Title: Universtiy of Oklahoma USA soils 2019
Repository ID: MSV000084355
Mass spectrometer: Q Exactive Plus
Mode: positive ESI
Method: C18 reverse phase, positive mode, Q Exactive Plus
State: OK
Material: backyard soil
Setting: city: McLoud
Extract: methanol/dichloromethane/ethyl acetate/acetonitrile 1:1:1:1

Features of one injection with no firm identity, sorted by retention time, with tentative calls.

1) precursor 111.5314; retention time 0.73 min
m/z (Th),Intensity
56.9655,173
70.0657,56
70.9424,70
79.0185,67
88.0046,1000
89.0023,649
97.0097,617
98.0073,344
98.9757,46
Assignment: No formula scored well. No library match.

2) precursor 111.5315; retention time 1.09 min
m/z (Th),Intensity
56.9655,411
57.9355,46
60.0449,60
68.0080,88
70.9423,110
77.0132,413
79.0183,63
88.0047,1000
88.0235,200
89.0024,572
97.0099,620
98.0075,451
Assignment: No formula scored well. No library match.

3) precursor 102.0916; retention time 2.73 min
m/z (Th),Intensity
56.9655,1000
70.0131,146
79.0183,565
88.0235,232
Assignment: Tentative composition C5H12NO+. This ion alone may not settle the call. Some main peaks are unassigned, so the spectrum may be mixed.

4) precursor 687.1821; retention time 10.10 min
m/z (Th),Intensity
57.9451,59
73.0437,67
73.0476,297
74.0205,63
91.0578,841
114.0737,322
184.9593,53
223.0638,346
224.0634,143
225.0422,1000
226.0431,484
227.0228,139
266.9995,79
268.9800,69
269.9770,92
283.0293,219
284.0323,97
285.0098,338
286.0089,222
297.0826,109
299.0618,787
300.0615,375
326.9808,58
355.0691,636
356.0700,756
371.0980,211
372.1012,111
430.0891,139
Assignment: Likely siloxane background ion. Confidence 0.95.
